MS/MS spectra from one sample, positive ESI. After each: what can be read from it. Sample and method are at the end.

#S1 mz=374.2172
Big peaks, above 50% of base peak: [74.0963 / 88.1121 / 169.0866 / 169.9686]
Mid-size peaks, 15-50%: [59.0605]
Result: Tentative composition C18H32NO7+. A better scan would help confirm this. (p = 0.73) The spectrum may be mixed. Elutes at 29.5 min. Collision energy 30.
Peak formulas, by exact mass: m/z 88.1121 C5H14N+; m/z 74.0963 C4H12N+

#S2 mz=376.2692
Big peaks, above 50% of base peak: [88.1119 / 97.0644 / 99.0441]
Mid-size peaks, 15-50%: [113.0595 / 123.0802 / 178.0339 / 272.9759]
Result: Tentative composition C19H38NO6+. (p = 0.62) The spectrum may be mixed. Elutes at 29.5 min. Collision energy 30.
Peak formulas, by exact mass: m/z 178.0339 C5H8NO6+ (C14H30 lost); m/z 123.0802 C8H11O+; m/z 113.0595 C6H9O2+; m/z 99.0441 C5H7O2+; m/z 97.0644 C6H9O+; m/z 88.1119 C5H14N+

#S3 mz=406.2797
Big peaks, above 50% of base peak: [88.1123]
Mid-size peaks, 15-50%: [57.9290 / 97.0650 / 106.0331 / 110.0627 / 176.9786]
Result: Tentative composition C20H40NO7+. A better scan would help confirm this. Some main peaks are unassigned, so the spectrum may be mixed. The spectrum may be mixed. Elutes at 29.5 min. Collision energy 30.

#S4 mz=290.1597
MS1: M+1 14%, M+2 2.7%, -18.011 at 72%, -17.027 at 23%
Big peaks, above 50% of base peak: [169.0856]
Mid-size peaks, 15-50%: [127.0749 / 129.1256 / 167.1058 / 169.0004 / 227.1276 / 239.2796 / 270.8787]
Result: C13H24NO6+; most likely C13H20O6 as [M+NH4]+. No structure assigned. (p = 0.81). Elutes at 29.5 min. Collision energy 30.
Peak formulas, by exact mass: m/z 227.1276 C12H19O4+ (CH5NO2 lost); m/z 169.0856 C9H13O3+ (C4H11NO3 lost); m/z 167.1058 C10H15O2+ (C3H9NO4 lost); m/z 127.0749 C7H11O2+ (C6H13NO4 lost)

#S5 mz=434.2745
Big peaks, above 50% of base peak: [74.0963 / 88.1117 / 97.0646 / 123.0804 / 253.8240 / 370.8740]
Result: Tentative composition C21H40NO8+. A better scan would help confirm this. (p = 0.85) The spectrum may be mixed. Elutes at 29.5 min. Collision energy 30.
Peak formulas, by exact mass: m/z 123.0804 C8H11O+; m/z 97.0646 C6H9O+; m/z 88.1117 C5H14N+; m/z 74.0963 C4H12N+

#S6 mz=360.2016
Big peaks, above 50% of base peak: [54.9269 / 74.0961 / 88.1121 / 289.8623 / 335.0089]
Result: Tentative composition C17H30NO7+. A better scan would help confirm this. Some main peaks are unassigned, so the spectrum may be mixed. The spectrum may be mixed. Elutes at 29.5 min. Collision energy 30.

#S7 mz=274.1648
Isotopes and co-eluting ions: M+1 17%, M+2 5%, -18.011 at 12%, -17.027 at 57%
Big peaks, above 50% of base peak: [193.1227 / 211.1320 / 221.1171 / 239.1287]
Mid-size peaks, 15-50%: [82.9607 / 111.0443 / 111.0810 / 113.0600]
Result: C13H24NO5+; most likely C13H20O5 as [M+NH4]+. No structure assigned. (p = 0.94). Elutes at 29.5 min. Collision energy 30.
Chance of each structure for C13H20O5 [M+NH4]+: CC1CC(C)(C2OC(=O)C(C)C(O)C2C)OC1=O: 0.19; CC(=O)C1(C)CC2(O)CC(C)(C(C)=O)OC2(C)O1: 0.08; not listed: 0.73
Peak formulas, by exact mass: m/z 221.1171 C13H17O3+ (2 H2O + NH3 lost); m/z 211.1320 C12H19O3+ (CH5NO2 lost); m/z 193.1227 C12H17O2+ (CH7NO3 lost); m/z 113.0600 C6H9O2+ (C7H15NO3 lost); m/z 111.0810 C7H11O+ (C6H13NO4 lost); m/z 111.0443 C6H7O2+ (C7H17NO3 lost)

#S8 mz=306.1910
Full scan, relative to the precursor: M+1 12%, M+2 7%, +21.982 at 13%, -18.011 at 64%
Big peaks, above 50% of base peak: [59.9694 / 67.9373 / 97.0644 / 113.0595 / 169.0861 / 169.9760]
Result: Ion formula C14H28NO6+; adduct and structure open. A better scan would help confirm this. Some main peaks are unassigned, so the spectrum may be mixed. Elutes at 29.5 min. Collision energy 30.

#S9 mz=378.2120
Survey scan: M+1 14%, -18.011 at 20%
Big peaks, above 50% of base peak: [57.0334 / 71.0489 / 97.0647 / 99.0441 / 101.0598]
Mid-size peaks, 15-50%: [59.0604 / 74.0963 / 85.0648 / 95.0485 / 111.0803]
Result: Tentative composition C17H32NO8+. A better scan would help confirm this. (p = 0.89). Elutes at 29.5 min. Collision energy 30.
Peak formulas, by exact mass: m/z 111.0803 C7H11O+; m/z 101.0598 C5H9O2+; m/z 99.0441 C5H7O2+; m/z 97.0647 C6H9O+; m/z 95.0485 C6H7O+; m/z 85.0648 C5H9O+; m/z 71.0489 C4H7O+; m/z 57.0334 C3H5O+

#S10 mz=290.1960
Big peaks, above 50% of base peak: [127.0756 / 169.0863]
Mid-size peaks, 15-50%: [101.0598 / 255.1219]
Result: Tentative composition C14H28NO5+. A better scan would help confirm this. Some main peaks are unassigned, so the spectrum may be mixed. The spectrum may be mixed. Elutes at 29.5 min. Collision energy 30.

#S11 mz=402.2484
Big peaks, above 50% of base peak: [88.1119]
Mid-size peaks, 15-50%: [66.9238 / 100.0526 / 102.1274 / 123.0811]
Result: Tentative composition C20H36NO7+. A better scan would help confirm this. (p = 0.86) The spectrum may be mixed. Elutes at 29.5 min. Collision energy 30.
Peak formulas, by exact mass: m/z 123.0811 C8H11O+; m/z 102.1274 C6H16N+; m/z 88.1119 C5H14N+

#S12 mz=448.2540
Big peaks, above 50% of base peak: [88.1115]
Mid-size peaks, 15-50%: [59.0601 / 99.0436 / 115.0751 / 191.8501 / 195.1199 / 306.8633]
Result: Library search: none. Formula: undetermined. Fragments with one fitting formula: 115.0751 C6H11O2+, 99.0436 C5H7O2+, 88.1115 C5H14N+, 59.0601 C2H7N2+. The spectrum may be mixed. Elutes at 29.5 min. Collision energy 30.

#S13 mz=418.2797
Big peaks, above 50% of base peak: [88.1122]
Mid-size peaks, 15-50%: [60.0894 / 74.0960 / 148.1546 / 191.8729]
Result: Tentative composition C21H40NO7+. A better scan would help confirm this. (p = 0.88) The spectrum may be mixed. Elutes at 29.5 min. Collision energy 30.
Peak formulas, by exact mass: m/z 88.1122 C5H14N+; m/z 74.0960 C4H12N+

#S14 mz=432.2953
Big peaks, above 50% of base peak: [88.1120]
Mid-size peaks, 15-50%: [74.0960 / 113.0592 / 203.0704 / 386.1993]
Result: Tentative composition C22H42NO7+. A better scan would help confirm this. (p = 0.90) The spectrum may be mixed. Elutes at 29.5 min. Collision energy 30.
Peak formulas, by exact mass: m/z 203.0704 C12H11O3+; m/z 113.0592 C6H9O2+; m/z 88.1120 C5H14N+; m/z 74.0960 C4H12N+

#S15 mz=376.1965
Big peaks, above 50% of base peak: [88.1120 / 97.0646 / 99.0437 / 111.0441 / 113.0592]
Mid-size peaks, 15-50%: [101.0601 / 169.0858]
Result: Tentative composition C17H30NO8+. A better scan would help confirm this. (p = 0.84) The spectrum may be mixed. Elutes at 29.5 min. Collision energy 30.
Peak formulas, by exact mass: m/z 169.0858 C9H13O3+; m/z 113.0592 C6H9O2+; m/z 111.0441 C6H7O2+; m/z 101.0601 C5H9O2+; m/z 99.0437 C5H7O2+; m/z 97.0646 C6H9O+

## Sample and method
Mass spectrometer: Thermo Orbitrap ID-X Tribrid
Method: positive mode lipidomics, C18
Run type: pooled QC
This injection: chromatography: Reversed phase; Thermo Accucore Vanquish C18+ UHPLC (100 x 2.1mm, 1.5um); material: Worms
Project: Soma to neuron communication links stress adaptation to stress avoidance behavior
